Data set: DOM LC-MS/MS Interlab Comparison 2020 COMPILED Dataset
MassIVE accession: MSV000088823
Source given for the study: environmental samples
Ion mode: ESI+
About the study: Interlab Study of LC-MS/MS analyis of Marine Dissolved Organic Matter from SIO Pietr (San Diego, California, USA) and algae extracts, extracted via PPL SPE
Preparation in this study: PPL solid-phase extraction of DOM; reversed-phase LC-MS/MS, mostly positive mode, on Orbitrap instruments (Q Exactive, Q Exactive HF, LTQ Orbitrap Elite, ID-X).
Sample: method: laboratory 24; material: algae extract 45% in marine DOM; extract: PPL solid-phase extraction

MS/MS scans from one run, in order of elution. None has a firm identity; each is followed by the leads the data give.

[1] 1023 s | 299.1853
(285.134 16)  (267.159 66)(C15H23O4+ (CH4O lost))  (267.123 27)  (249.149 100)(C15H21O3+ (CH6O2 lost))  (249.113 15)
(239.128 18)(C13H19O4+ (C3H8O lost))  (239.107 14)  (235.097 18)  (231.138 54)(C15H19O2+ (CH8O3 lost))  (221.154 54)(C14H21O2+ (C2H6O3 lost))
(221.117 26)(C13H17O3+ (C3H10O2 lost))  (207.102 33)  (203.143 32)(C14H19O+ (C2H8O4 lost))  (193.122 13)(C12H17O2+ (C4H10O3 lost))  (189.127 14)(C13H17O+ (C3H10O4 lost))
(189.091 26)  (185.133 15)(C14H17+ (C2H10O5 lost))  (179.107 19)(C11H15O2+ (C5H12O3 lost))  (175.076 12)  (161.133 17)(C12H17+ (C4H10O5 lost))
(161.096 22)(C11H13O+ (C5H14O4 lost))  (149.133 30)(C11H17+ (C5H10O5 lost))  (147.117 12)(C11H15+ (C5H12O5 lost))  (137.060 12)(C8H9O2+ (C8H18O3 lost))  (135.080 12)(C9H11O+ (C7H16O4 lost))
(133.101 19)(C10H13+ (C6H14O5 lost))  (119.086 14)(C9H11+ (C7H16O5 lost))  (107.086 14)(C8H11+ (C8H16O5 lost))
-> C16H27O5+; most likely C16H26O5 as [M+H]+. No structure assigned. Estimated probability 0.77.

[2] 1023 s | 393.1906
(393.190 100)(C21H29O7+ precursor)  (375.181 49)(C21H27O6+ (H2O lost))  (361.165 70)(C20H25O6+ (CH4O lost))  (361.127 28)  (343.154 51)(C20H23O5+ (CH6O2 lost))
(333.169 53)  (333.133 32)(C18H21O6+ (C3H8O lost))  (329.174 33)  (329.139 31)(C19H21O5+ (C2H8O2 lost))  (319.154 36)(C18H23O5+ (C3H6O2 lost))
(315.159 69)(C19H23O4+ (C2H6O3 lost))  (315.123 30)(C18H19O5+ (C3H10O2 lost))  (301.144 52)(C18H21O4+ (C3H8O3 lost))  (301.107 30)  (297.148 33)(C19H21O3+ (C2H8O4 lost))
(287.128 32)(C17H19O4+ (C4H10O3 lost))  (283.133 35)(C18H19O3+ (C3H10O4 lost))  (273.149 34)(C17H21O3+ (C4H8O4 lost))  (273.113 31)(C16H17O4+ (C5H12O3 lost))  (269.154 34)(C18H21O2+ (C3H8O5 lost))
(259.134 32)(C16H19O3+ (C5H10O4 lost))  (255.138 51)(C17H19O2+ (C4H10O5 lost))  (255.102 30)  (245.118 28)(C15H17O3+ (C6H12O4 lost))  (241.123 40)(C16H17O2+ (C5H12O5 lost))
(229.122 27)(C15H17O2+ (C6H12O5 lost))  (227.143 28)(C16H19O+ (C5H10O6 lost))  (213.128 29)(C15H17O+ (C6H12O6 lost))
-> C21H29O7+; most likely C21H28O7 as [M+H]+. No structure assigned. Estimated probability 0.86.

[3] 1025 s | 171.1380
(171.138 25)(C10H19O2+ precursor)  (157.086 5)  (153.127 6)(C10H17O+ (H2O lost))  (153.091 5)  (139.112 88)(C9H15O+ (CH4O lost))
(139.075 5)  (135.117 5)(C10H15+ (2 H2O lost))  (125.132 4)  (125.096 8)(C8H13O+ (C2H6O lost))  (121.101 33)(C9H13+ (CH6O2 lost))
(121.065 4)  (115.075 3)  (111.117 54)(C8H15+ (C2H4O2 lost))  (111.080 30)(C7H11O+ (C3H8O lost))  (107.086 5)(C8H11+ (C2H8O2 lost))
(97.101 73)(C7H13+ (C3H6O2 lost))  (97.065 18)(C6H9O+ (C4H10O lost))  (95.086 18)(C7H11+ (C3H8O2 lost))  (93.070 25)(C7H9+ (C3H10O2 lost))  (83.086 81)(C6H11+ (C4H8O2 lost))
(83.049 9)(C5H7O+ (C5H12O lost))  (81.070 24)(C6H9+ (C4H10O2 lost))  (79.054 6)(C6H7+ (C4H12O2 lost))  (73.065 4)  (69.070 100)(C5H9+ (C5H10O2 lost))
(67.054 5)(C5H7+ (C5H12O2 lost))  (57.034 3)  (55.055 38)(C4H7+ (C6H12O2 lost))
-> Tentatively the lipid FA 9:1 methyl ester (C10H18O2, [M+H]+). Estimated probability 0.51.

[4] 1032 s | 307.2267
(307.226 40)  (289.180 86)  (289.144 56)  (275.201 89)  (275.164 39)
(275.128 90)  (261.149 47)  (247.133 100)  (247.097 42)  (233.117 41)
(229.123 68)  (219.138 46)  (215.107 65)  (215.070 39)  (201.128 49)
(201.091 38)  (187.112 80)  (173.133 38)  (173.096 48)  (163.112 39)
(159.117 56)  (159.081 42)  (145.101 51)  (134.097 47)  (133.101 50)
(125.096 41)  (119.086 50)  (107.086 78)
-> The ion is C19H31O3+.

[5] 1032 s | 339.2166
(321.206 29)(C19H29O4+ (H2O lost))  (321.169 22)  (307.154 32)  (307.117 22)  (289.180 100)(C18H25O3+ (CH6O2 lost))
(289.144 30)  (279.159 19)(C16H23O4+ (C3H8O lost))  (279.123 28)  (271.169 49)(C18H23O2+ (CH8O3 lost))  (261.149 36)(C16H21O3+ (C3H10O2 lost))
(247.133 24)  (247.097 22)  (243.138 20)(C16H19O2+ (C3H12O3 lost))  (233.154 25)(C15H21O2+ (C4H10O3 lost))  (233.118 26)
(229.123 31)  (219.138 23)(C14H19O2+ (C5H12O3 lost))  (219.102 25)  (215.107 19)  (205.123 20)(C13H17O2+ (C6H14O3 lost))
(201.127 24)  (201.091 21)  (191.107 22)(C12H15O2+ (C7H16O3 lost))  (187.112 23)  (177.091 23)(C11H13O2+ (C8H18O3 lost))
(173.096 23)(C12H13O+ (C7H18O4 lost))  (159.081 24)(C11H11O+ (C8H20O4 lost))  (145.101 22)(C11H13+ (C8H18O5 lost))
-> C19H31O5+; most likely C19H30O5 as [M+H]+. No structure assigned. Estimated probability 0.81.

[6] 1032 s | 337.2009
(337.198 66)(C19H29O5+ precursor)  (319.190 46)  (319.154 51)  (305.174 44)(C18H25O4+ (CH4O lost))  (305.138 100)
(291.159 50)(C17H23O4+ (C2H6O lost))  (287.164 59)(C18H23O3+ (CH6O2 lost))  (287.128 59)  (277.144 79)(C16H21O4+ (C3H8O lost))  (277.108 37)
(263.129 35)(C15H19O4+ (C4H10O lost))  (259.169 38)(C17H23O2+ (C2H6O3 lost))  (259.133 84)(C16H19O3+ (C3H10O2 lost))  (245.154 36)(C16H21O2+ (C3H8O3 lost))  (245.117 59)
(231.138 75)(C15H19O2+ (C4H10O3 lost))  (231.102 37)  (227.107 31)  (217.123 69)(C14H17O2+ (C5H12O3 lost))  (217.086 40)
(203.107 43)(C13H15O2+ (C6H14O3 lost))  (199.112 43)  (189.091 38)(C12H13O2+ (C7H16O3 lost))  (185.096 31)(C13H13O+ (C6H16O4 lost))  (175.112 34)(C12H15O+ (C7H14O4 lost))
(171.117 44)(C13H15+ (C6H14O5 lost))  (161.096 31)(C11H13O+ (C8H16O4 lost))  (157.101 38)(C12H13+ (C7H16O5 lost))
-> Ion formula probably C19H29O5+. Estimated probability 0.72.

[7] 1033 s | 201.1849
(187.133 75)  (169.122 9)  (151.112 14)  (141.127 8)(C9H17O+ (C3H8O lost))  (133.101 37)
(127.112 1)  (123.117 100)(C9H15+ (C3H10O2 lost))  (111.080 6)  (109.101 6)(C8H13+ (C4H12O2 lost))  (107.085 3)
(105.070 3)  (97.101 3)  (95.085 2)  (93.070 11)(C7H9+ (C5H16O2 lost))  (91.054 2)
(85.065 2)  (83.086 16)(C6H11+ (C6H14O2 lost))  (81.070 24)(C6H9+ (C6H16O2 lost))  (71.049 4)  (67.054 5)(C5H7+ (C7H18O2 lost))
(59.049 5)(C3H7O+ (C9H18O lost))  (55.055 2)
-> C12H25O2+; most likely C12H24O2 as [M+H]+. No structure assigned. Estimated probability 0.77.
Candidates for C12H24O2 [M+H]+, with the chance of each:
  Dodecanoic acid, CCCCCCCCCCCC(=O)O (24%)
  not listed (76%)

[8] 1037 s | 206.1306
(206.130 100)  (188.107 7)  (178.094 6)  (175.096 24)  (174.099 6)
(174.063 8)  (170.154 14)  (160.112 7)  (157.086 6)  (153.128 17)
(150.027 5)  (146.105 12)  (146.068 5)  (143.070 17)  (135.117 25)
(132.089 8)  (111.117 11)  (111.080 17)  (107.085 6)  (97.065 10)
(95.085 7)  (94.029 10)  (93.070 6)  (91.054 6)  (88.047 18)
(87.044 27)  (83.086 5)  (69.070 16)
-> Neutral losses: HCl to 170.154. By mass alone: 170.154 C10H20NO+, 160.112 C11H14N+, 153.128 C10H17O+, 135.117 C10H15+, 111.117 C8H15+, 111.080 C7H11O+, 107.085 C8H11+, 97.065 C6H9O+, 95.085 C7H11+, 94.029 C5H4NO+, 93.070 C7H9+, 91.054 C7H7+, 83.086 C6H11+, 69.070 C5H9+. Commonly read as 91.054 (benzyl or tropylium), though other structures fit.

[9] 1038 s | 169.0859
(169.086 32)(C9H13O3+ precursor)  (151.112 26)  (141.091 35)(C8H13O2+ (CO lost))  (137.060 4)  (133.101 19)
(123.117 71)  (123.081 7)(C8H11O+ (CH2O2 lost))  (113.060 5)(C6H9O2+ (C3H4O lost))  (111.081 8)(C7H11O+ (C2H2O2 lost))  (109.101 27)
(109.065 100)(C7H9O+ (C2H4O2 lost))  (107.086 31)(C8H11+ (CH2O3 lost))  (105.070 8)(C8H9+ (CH2O2 + H2O lost))  (99.081 5)(C6H11O+ (C3H2O2 lost))  (95.086 15)(C7H11+ (C2H2O3 lost))
(95.049 4)(C6H7O+ (C3H6O2 lost))  (93.070 19)(C7H9+ (C2H4O3 lost))  (91.054 5)(C7H7+ (C2H6O3 lost))  (85.065 10)(C5H9O+ (C4H4O2 lost))  (83.086 17)(C6H11+ (C3H2O3 lost))
(81.070 94)(C6H9+ (C3H4O3 lost))  (79.054 8)(C6H7+ (C3H6O3 lost))  (71.049 10)(C4H7O+ (C5H6O2 lost))  (69.070 5)(C5H9+ (C4H4O3 lost))  (67.054 14)(C5H7+ (C4H6O3 lost))
(59.049 5)(C3H7O+ (C6H6O2 lost))  (57.070 4)(C4H9+ (C5H4O3 lost))  (55.055 7)(C4H7+ (C5H6O3 lost))
-> C9H13O3+; most likely C9H12O3 as [M+H]+. No structure assigned. Estimated probability 0.76.

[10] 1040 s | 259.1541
(241.122 20)  (231.139 12)  (228.132 48)  (227.154 30)  (227.128 31)(C12H19O4+ (CH4O lost))
(213.127 14)  (213.112 35)(C11H17O4+ (C2H6O lost))  (209.118 14)(C12H17O3+ (CH6O2 lost))  (199.148 14)  (199.112 30)
(199.076 11)  (195.102 48)(C11H15O3+ (C2H8O2 lost))  (185.133 14)  (185.118 12)(C10H17O3+ (C3H6O2 lost))  (185.096 14)
(181.123 12)(C11H17O2+ (C2H6O3 lost))  (177.091 22)(C11H13O2+ (C2H10O3 lost))  (171.117 18)  (167.107 100)(C10H15O2+ (C3H8O3 lost))  (164.115 11)
(157.101 13)(C12H13+ (CH10O5 lost))  (153.091 16)(C9H13O2+ (C4H10O3 lost))  (149.096 35)(C10H13O+ (C3H10O4 lost))  (139.112 14)(C9H15O+ (C4H8O4 lost))  (131.086 16)(C10H11+ (C3H12O5 lost))
(121.101 22)(C9H13+ (C4H10O5 lost))  (109.101 29)(C8H13+ (C5H10O5 lost))  (107.086 13)(C8H11+ (C5H12O5 lost))
-> Ion formula probably C13H23O5+. This ion alone may not settle the call. Estimated probability 0.75.

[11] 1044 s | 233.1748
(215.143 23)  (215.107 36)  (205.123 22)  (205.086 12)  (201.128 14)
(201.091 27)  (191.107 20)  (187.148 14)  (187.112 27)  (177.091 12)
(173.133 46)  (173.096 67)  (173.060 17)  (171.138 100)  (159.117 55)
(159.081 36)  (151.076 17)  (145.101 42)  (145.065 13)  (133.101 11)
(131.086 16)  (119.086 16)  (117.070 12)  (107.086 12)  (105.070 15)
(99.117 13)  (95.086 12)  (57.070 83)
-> C12H25O4+; most likely C12H24O4 as [M+H]+. No structure assigned.

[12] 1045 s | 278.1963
(261.170 7)(C13H25O5+ (NH3 lost))  (246.148 5)  (246.113 9)  (229.144 26)(C12H21O4+ (CH7NO lost))  (218.127 5)
(218.117 7)  (218.090 5)  (204.111 6)  (201.149 10)(C11H21O3+ (C2H7NO2 lost))  (200.116 5)
(197.117 42)(C11H17O3+ (C2H11NO2 lost))  (187.133 63)(C10H19O3+ (C3H9NO2 lost))  (179.107 7)(C11H15O2+ (C2H13NO3 lost))  (172.141 100)  (171.138 48)(C10H19O2+ (C3H9NO3 lost))
(169.122 8)(C10H17O2+ (C3H11NO3 lost))  (161.096 5)(C11H13O+ (C2H15NO4 lost))  (151.112 7)(C10H15O+ (C3H13NO4 lost))  (143.107 5)(C8H15O2+ (C5H13NO3 lost))  (133.101 10)(C10H13+ (C3H15NO5 lost))
(129.091 5)(C7H13O2+ (C6H15NO3 lost))  (123.117 5)(C9H15+ (C4H13NO5 lost))  (109.101 5)(C8H13+ (C5H15NO5 lost))  (101.096 11)(C6H13O+ (C7H15NO4 lost))  (85.065 4)(C5H9O+ (C8H19NO4 lost))
(81.070 6)(C6H9+ (C7H19NO5 lost))  (69.070 7)(C5H9+)  (57.070 14)(C4H9+)
-> C13H28NO5+; most likely C13H24O5 as [M+NH4]+. No structure assigned. Estimated probability 0.99.

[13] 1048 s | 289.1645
(271.170 34)  (271.133 17)  (257.117 21)  (243.123 31)(C12H19O5+ (C2H6O lost))  (239.128 22)(C13H19O4+ (CH6O2 lost))
(229.123 35)  (229.086 18)  (225.112 98)(C12H17O4+ (C2H8O2 lost))  (215.107 18)  (213.149 27)(C12H21O3+ (C2H4O3 lost))
(211.111 16)  (211.097 56)(C11H15O4+ (C3H10O2 lost))  (201.128 16)  (201.091 17)(C13H13O2+ (CH12O4 lost))  (193.086 100)(C11H13O3+ (C3H12O3 lost))
(187.112 17)(C13H15O+ (CH10O5 lost))  (183.117 17)  (179.107 16)(C11H15O2+ (C3H10O4 lost))  (175.076 24)(C11H11O2+ (C3H14O4 lost))  (173.096 18)(C12H13O+ (C2H12O5 lost))
(165.091 49)  (147.117 19)(C11H15+ (C3H10O6 lost))  (147.081 21)(C10H11O+ (C4H14O5 lost))  (145.101 19)(C11H13+ (C3H12O6 lost))  (137.096 25)(C9H13O+ (C5H12O5 lost))
(133.101 23)(C10H13+ (C4H12O6 lost))  (119.086 30)(C9H11+ (C5H14O6 lost))  (105.070 20)(C8H9+ (C6H16O6 lost))
-> Tentatively trimethyl octane-1,1,8-tricarboxylate, COC(=O)CCCCCCCC(C(=O)OC)C(=O)OC or a related isomer (C14H24O6, [M+H]+). Estimated probability 0.50.
Candidates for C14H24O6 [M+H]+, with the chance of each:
  trimethyl octane-1,1,8-tricarboxylate, COC(=O)CCCCCCCC(C(=O)OC)C(=O)OC (11%)
  trimethyl octane-1,2,8-tricarboxylate, COC(=O)CCCCCCC(CC(=O)OC)C(=O)OC (5%)
  not listed (84%)

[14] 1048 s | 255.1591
(255.159 60)(C14H23O4+ precursor)  (237.149 61)(C14H21O3+ (H2O lost))  (223.133 84)(C13H19O3+ (CH4O lost))  (223.097 82)  (209.154 34)(C13H21O2+ (CH2O2 lost))
(205.122 79)(C13H17O2+ (CH6O2 lost))  (195.138 48)(C12H19O2+ (C2H4O2 lost))  (195.102 100)(C11H15O3+ (C3H8O lost))  (191.107 38)(C12H15O2+ (C2H8O2 lost))  (181.159 28)(C12H21O+ (C2H2O3 lost))
(181.086 39)(C10H13O3+ (C4H10O lost))  (179.107 47)(C11H15O2+ (C3H8O2 lost))  (177.128 58)(C12H17O+ (C2H6O3 lost))  (177.091 32)(C11H13O2+ (C3H10O2 lost))  (173.096 27)(C12H13O+ (C2H10O3 lost))
(167.107 28)(C10H15O2+ (C4H8O2 lost))  (163.112 46)(C11H15O+ (C3H8O3 lost))  (163.075 49)  (159.117 34)(C12H15+ (C2H8O4 lost))  (153.091 27)(C9H13O2+ (C5H10O2 lost))
(149.096 37)(C10H13O+ (C4H10O3 lost))  (145.101 26)(C11H13+ (C3H10O4 lost))  (135.117 45)(C10H15+ (C4H8O4 lost))  (135.080 39)(C9H11O+ (C5H12O3 lost))  (123.080 65)(C8H11O+ (C6H12O3 lost))
(121.101 39)(C9H13+ (C5H10O4 lost))  (107.086 43)(C8H11+ (C6H12O4 lost))  (95.086 31)(C7H11+ (C7H12O4 lost))
-> C14H23O4+; most likely C14H22O4 as [M+H]+. No structure assigned. Estimated probability 0.83.

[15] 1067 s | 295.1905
(295.190 39)(C17H27O4+ precursor)  (277.216 100)  (263.164 31)(C16H23O3+ (CH4O lost))  (263.128 27)  (249.222 19)
(245.154 22)(C16H21O2+ (CH6O2 lost))  (235.133 23)(C14H19O3+ (C3H8O lost))  (235.097 18)  (217.159 20)(C15H21O+ (C2H6O3 lost))  (217.122 23)(C14H17O2+ (C3H10O2 lost))
(203.107 22)  (175.112 24)(C12H15O+ (C5H12O3 lost))  (161.133 17)(C12H17+ (C5H10O4 lost))  (151.112 19)(C10H15O+ (C7H12O3 lost))  (147.117 24)(C11H15+ (C6H12O4 lost))
(139.112 19)(C9H15O+ (C8H12O3 lost))  (137.096 25)(C9H13O+ (C8H14O3 lost))  (135.117 18)(C10H15+ (C7H12O4 lost))  (133.101 20)(C10H13+ (C7H14O4 lost))  (125.096 21)(C8H13O+ (C9H14O3 lost))
(123.081 31)(C8H11O+ (C9H16O3 lost))  (121.101 23)(C9H13+ (C8H14O4 lost))  (119.086 19)(C9H11+ (C8H16O4 lost))  (109.101 22)(C8H13+ (C9H14O4 lost))  (107.086 24)(C8H11+ (C9H16O4 lost))
(95.086 29)(C7H11+)  (93.070 20)(C7H9+)  (81.070 20)(C6H9+)
-> The ion is C17H27O4+. Estimated probability 0.97.

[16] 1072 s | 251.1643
(251.164 61)(C15H23O3+ precursor)  (233.154 25)(C15H21O2+ (H2O lost))  (233.118 13)  (233.036 13)  (219.138 20)(C14H19O2+ (CH4O lost))
(219.102 62)  (205.123 13)(C13H17O2+ (C2H6O lost))  (205.086 19)  (201.091 48)  (191.143 21)(C13H19O+ (C2H4O2 lost))
(191.107 55)(C12H15O2+ (C3H8O lost))  (191.070 15)  (187.075 57)  (177.091 22)(C11H13O2+ (C4H10O lost))  (173.133 15)(C13H17+ (C2H6O3 lost))
(173.096 18)(C12H13O+ (C3H10O2 lost))  (163.112 17)(C11H15O+ (C4H8O2 lost))  (159.117 11)(C12H15+ (C3H8O3 lost))  (159.080 14)  (153.070 14)(C12H9+ (C3H14O3 lost))
(149.096 15)(C10H13O+ (C5H10O2 lost))  (145.101 17)(C11H13+ (C4H10O3 lost))  (145.065 100)  (133.101 12)(C10H13+ (C5H10O3 lost))  (131.086 21)(C10H11+ (C5H12O3 lost))
(121.101 13)(C9H13+ (C6H10O3 lost))  (117.070 13)(C9H9+ (C6H14O3 lost))  (95.049 15)(C6H7O+ (C9H16O2 lost))
-> C15H23O3+; most likely C15H22O3 as [M+H]+. No structure assigned. Estimated probability 0.84.

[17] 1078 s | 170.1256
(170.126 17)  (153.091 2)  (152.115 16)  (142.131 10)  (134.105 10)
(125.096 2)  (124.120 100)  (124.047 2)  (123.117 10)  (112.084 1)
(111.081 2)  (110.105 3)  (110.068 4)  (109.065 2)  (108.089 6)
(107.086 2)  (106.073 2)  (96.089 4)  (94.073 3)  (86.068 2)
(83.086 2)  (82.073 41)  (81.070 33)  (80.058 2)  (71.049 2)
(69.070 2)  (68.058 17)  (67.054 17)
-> The ion is C10H17O2+. The selected precursor is its M+1 isotope peak.

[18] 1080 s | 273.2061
(255.138 19)  (241.144 29)  (227.128 92)  (223.169 76)(C14H23O2+ (CH6O2 lost))  (223.133 18)
(213.128 19)  (209.117 62)  (205.159 18)(C14H21O+ (CH8O3 lost))  (199.133 23)(C11H19O3+ (C4H10O lost))  (195.138 21)(C12H19O2+ (C3H10O2 lost))
(191.107 65)  (187.148 40)(C14H19+ (CH10O4 lost))  (181.122 100)  (177.164 21)(C13H21+ (C2H8O4 lost))  (163.112 61)
(153.128 30)(C10H17O+ (C5H12O3 lost))  (149.096 17)(C10H13O+ (C5H16O3 lost))  (147.117 40)(C11H15+ (C4H14O4 lost))  (145.101 30)(C11H13+ (C4H16O4 lost))  (143.071 18)(C7H11O3+ (C8H18O lost))
(135.117 29)(C10H15+ (C5H14O4 lost))  (131.086 21)(C10H11+ (C5H18O4 lost))  (121.101 41)(C9H13+ (C6H16O4 lost))  (111.044 24)(C6H7O2+ (C9H22O2 lost))  (109.101 16)(C8H13+ (C7H16O4 lost))
(107.086 15)(C8H11+ (C7H18O4 lost))  (95.086 21)(C7H11+ (C8H18O4 lost))  (81.070 18)(C6H9+ (C9H20O4 lost))
-> C15H29O4+; most likely C15H28O4 as [M+H]+. No structure assigned. Estimated probability 0.99.

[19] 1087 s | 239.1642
(239.164 69)(C14H23O3+ precursor)  (225.112 82)  (221.154 31)(C14H21O2+ (H2O lost))  (221.118 18)  (207.138 78)(C13H19O2+ (CH4O lost))
(207.102 57)  (189.128 22)(C13H17O+ (CH6O2 lost))  (189.091 44)  (179.143 53)(C12H19O+ (C2H4O2 lost))  (179.107 100)(C11H15O2+ (C3H8O lost))
(165.091 17)(C10H13O2+ (C4H10O lost))  (161.133 47)(C12H17+ (C2H6O3 lost))  (161.096 49)(C11H13O+ (C3H10O2 lost))  (155.070 19)(C8H11O3+ (C6H12 lost))  (147.117 26)(C11H15+ (C3H8O3 lost))
(147.081 75)  (141.091 17)(C8H13O2+ (C6H10O lost))  (137.096 17)(C9H13O+ (C5H10O2 lost))  (133.101 29)(C10H13+ (C4H10O3 lost))  (121.101 20)(C9H13+ (C5H10O3 lost))
(119.086 97)(C9H11+ (C5H12O3 lost))  (109.065 20)(C7H9O+ (C7H14O2 lost))  (109.029 26)(C6H5O2+ (C8H18O lost))  (105.070 53)(C8H9+ (C6H14O3 lost))  (95.086 17)(C7H11+ (C7H12O3 lost))
(91.054 27)(C7H7+ (C7H16O3 lost))  (83.049 23)(C5H7O+ (C9H16O2 lost))  (81.070 26)(C6H9+ (C8H14O3 lost))
-> C14H23O3+; most likely C14H22O3 as [M+H]+. No structure assigned. Estimated probability 0.79.
